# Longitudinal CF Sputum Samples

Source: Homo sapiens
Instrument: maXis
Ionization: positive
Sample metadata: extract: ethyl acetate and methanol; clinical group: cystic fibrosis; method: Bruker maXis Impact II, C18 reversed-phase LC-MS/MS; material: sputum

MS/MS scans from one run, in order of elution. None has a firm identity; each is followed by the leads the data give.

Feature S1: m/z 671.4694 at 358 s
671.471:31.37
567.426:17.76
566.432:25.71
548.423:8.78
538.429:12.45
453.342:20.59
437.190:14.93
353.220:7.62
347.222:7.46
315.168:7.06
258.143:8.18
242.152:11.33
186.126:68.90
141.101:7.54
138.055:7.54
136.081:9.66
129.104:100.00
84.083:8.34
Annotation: C33H63N6O8+; most likely C33H62N6O8 as [M+H]+. No structure assigned. This scan alone may not settle the call.

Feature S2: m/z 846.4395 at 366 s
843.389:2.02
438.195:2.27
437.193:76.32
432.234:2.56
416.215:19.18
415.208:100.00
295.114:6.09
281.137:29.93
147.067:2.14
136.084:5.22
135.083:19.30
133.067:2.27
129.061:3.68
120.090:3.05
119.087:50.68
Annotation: C48H64NO12+; most likely C24H30O6 as [2M+NH4]+. No structure assigned. Another ion of the same compound would help confirm this.

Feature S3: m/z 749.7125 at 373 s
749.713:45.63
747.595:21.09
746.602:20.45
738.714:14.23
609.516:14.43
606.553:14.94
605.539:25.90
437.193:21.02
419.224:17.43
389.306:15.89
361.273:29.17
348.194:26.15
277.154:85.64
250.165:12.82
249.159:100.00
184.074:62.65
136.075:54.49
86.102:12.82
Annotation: Candidate ion formulas, none certain: C47H93N2O4+, score 0.11.

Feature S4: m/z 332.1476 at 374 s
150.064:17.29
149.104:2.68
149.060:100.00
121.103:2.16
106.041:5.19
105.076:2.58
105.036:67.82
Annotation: Diethylene glycol dibenzoate, O=C(OCCOCCOC(=O)c1ccccc1)c1ccccc1; C18H18O5, [M+NH4]+. No standard was run. This scan alone may not settle the call.
Possible structures for C18H18O5 [M+NH4]+ (probability): Diethylene glycol dibenzoate, O=C(OCCOCCOC(=O)c1ccccc1)c1ccccc1, p=91%; none of these, p=9%

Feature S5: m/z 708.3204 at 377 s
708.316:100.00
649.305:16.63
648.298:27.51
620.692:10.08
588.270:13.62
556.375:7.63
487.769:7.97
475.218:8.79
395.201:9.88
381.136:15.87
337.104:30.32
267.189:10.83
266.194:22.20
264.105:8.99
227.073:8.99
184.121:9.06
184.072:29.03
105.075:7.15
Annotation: Losses from the precursor: C2H4O2 to 648.298.

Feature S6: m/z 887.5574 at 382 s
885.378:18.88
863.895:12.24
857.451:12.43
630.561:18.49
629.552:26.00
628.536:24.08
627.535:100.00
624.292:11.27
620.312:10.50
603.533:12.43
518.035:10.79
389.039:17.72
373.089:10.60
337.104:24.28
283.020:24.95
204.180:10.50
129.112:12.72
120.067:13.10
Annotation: Main product ions: 629.552 C41H73O4+, 627.535 C41H71O4+. A weak lead: PI 38:4, C47H83O13P, [M+H]+.

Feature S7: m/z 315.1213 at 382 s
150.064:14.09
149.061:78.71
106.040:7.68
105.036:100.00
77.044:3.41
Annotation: Composition C18H19O5+; not identified further. This scan alone may not settle the call. Some main peaks are unassigned, so the spectrum may be mixed.

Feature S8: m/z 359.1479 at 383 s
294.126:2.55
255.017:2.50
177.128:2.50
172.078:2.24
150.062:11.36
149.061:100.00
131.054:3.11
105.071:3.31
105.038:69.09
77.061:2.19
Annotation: Tentative composition C20H23O6+. Another ion of the same compound would help confirm this.

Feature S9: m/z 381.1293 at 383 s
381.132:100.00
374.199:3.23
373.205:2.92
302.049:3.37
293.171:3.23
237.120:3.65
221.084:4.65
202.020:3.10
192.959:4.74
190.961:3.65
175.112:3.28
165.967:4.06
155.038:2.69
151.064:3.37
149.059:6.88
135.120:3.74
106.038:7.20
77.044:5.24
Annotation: Tentative composition C20H22NaO6+. This scan alone may not settle the call.

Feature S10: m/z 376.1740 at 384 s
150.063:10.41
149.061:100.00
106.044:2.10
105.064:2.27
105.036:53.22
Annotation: [M+NH4]+ of C20H22O6, probably Triethylene glycol dibenzoate, O=C(OCCOCCOCCOC(=O)c1ccccc1)c1ccccc1. Likely class: Benzene and substituted derivatives. This scan alone may not settle the call.
Possible structures for C20H22O6 [M+NH4]+ (probability): Triethylene glycol dibenzoate, O=C(OCCOCCOCCOC(=O)c1ccccc1)c1ccccc1, p=88%; none of these, p=12%

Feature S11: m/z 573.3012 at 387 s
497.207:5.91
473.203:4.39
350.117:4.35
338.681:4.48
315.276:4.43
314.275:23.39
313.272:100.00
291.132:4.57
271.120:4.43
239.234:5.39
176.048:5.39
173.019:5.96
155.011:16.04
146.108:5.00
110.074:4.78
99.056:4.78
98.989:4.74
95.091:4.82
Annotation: A weak lead: LPI 16:0, C25H49O12P, [M+H]+. This scan alone may not settle the call.

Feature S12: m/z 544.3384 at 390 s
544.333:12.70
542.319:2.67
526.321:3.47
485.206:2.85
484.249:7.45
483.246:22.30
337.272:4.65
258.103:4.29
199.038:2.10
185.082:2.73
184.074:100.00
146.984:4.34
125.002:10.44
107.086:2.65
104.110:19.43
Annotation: Assigned ions: 337.272 C21H37O3+, 146.984 C4H4O4P+. Likely the lipid LPC 20:4 (C28H50NO7P, [M+H]+).

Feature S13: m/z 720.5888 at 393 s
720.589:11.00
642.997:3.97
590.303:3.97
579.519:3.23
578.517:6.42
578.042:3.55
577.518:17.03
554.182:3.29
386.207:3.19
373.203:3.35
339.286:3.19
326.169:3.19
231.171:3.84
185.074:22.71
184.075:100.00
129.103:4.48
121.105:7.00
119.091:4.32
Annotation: Main product ions: 577.518 C37H69O4+, 184.075 C12H10NO+. Likely the lipid PC O-32:0 (C40H82NO7P, [M+H]+).

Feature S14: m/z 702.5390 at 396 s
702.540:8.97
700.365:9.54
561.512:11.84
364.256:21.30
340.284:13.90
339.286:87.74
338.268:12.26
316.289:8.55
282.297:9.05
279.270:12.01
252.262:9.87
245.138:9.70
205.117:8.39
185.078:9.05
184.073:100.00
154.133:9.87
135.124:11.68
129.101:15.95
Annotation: Main product ions: 340.284 C20H38NO3+, 339.286 C21H39O3+, 184.073 C5H15NO4P+. Tentative composition C39H77NO7P+.

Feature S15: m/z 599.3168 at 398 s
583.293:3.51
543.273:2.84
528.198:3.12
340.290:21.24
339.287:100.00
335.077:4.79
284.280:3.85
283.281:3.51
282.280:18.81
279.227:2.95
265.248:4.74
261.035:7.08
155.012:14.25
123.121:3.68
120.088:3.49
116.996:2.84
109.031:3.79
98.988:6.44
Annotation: A weak lead: LPI 18:1, C27H51O12P, [M+H]+. This scan alone may not settle the call.

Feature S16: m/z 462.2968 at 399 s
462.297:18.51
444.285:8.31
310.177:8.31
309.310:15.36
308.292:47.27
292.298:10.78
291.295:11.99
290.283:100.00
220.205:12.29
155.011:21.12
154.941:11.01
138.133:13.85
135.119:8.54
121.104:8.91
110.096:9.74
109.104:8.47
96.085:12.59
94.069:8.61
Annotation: Peaks explained: 308.292 C20H38NO+, 290.283 C20H36N+, 155.011 C3H8O5P+. Tentative composition C23H45NO6P+. Likely class: Glycerophospholipids.

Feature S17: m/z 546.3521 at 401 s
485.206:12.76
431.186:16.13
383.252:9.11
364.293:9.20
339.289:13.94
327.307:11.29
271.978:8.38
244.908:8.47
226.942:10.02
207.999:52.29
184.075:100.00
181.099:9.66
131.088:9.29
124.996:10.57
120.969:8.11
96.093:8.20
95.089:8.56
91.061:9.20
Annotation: Composition C28H53NO7P+; not identified further. This scan alone may not settle the call.

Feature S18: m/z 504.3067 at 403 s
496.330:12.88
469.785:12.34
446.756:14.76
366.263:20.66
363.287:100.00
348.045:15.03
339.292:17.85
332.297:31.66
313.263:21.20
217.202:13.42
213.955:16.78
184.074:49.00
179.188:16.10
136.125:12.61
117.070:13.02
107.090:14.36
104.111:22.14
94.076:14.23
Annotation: Assigned ions: 366.263 C21H36NO4+, 363.287 C23H39O3+. Tentative composition C25H47NO7P+.

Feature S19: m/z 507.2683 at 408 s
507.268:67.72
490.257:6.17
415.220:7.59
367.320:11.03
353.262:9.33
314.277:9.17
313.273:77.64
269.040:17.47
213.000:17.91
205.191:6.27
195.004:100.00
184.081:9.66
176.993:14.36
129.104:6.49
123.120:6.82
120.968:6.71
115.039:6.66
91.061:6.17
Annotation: Fragment formulas: 313.273 C19H37O3+, 120.968 C2H2O4P+. A weak lead: LPG 16:0, C22H45O9P, [M+Na]+.

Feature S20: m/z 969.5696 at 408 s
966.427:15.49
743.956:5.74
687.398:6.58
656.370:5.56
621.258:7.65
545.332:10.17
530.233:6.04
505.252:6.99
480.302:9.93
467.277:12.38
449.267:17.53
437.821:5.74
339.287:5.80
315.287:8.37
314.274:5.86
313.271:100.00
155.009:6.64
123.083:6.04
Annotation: A weak lead: LPG 16:0, C22H45O9P, [2M+H]+. Another ion of the same compound would help confirm this.

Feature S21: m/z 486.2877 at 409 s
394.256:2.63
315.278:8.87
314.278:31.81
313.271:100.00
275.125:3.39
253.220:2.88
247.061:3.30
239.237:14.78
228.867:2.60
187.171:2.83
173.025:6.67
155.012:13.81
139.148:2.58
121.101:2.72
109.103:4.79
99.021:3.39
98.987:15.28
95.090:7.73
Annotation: A weak lead: LPG 16:0, C22H45O9P, [M+H]+. What was isolated is the M+1 isotope of that ion.

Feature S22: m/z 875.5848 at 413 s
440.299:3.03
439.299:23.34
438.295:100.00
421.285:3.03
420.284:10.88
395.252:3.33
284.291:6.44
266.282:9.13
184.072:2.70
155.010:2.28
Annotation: A weak lead: LPE O-16:1, C21H44NO6P, [2M+H]+. Another ion of the same compound would help confirm this.

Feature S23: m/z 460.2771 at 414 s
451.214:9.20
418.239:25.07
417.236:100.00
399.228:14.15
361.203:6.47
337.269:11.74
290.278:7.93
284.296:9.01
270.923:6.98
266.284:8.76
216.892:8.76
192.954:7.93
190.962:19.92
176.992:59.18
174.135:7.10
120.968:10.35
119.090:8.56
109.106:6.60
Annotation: Fragments: 417.236 C19H39NaO6P+, 399.228 C19H37NaO5P+, 337.269 C19H38NaO3+, 284.296 C18H38NO+, 176.992 C3H7NaO5P+, 120.968 C2H2O4P+. Likely the lipid LPE O-16:1 (C21H44NO6P, [M+Na]+).

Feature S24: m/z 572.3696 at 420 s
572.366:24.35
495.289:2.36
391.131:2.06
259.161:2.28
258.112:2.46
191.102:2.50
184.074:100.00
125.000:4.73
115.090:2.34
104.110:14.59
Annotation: A weak lead: LPC 22:4, C30H54NO7P, [M+H]+.

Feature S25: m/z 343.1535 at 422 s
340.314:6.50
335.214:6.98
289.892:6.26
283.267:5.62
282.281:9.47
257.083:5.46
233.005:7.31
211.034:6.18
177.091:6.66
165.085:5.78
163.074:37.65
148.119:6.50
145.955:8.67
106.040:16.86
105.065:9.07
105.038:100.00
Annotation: Tentative composition C20H23O5+. Some main peaks are unassigned, so the spectrum may be mixed.
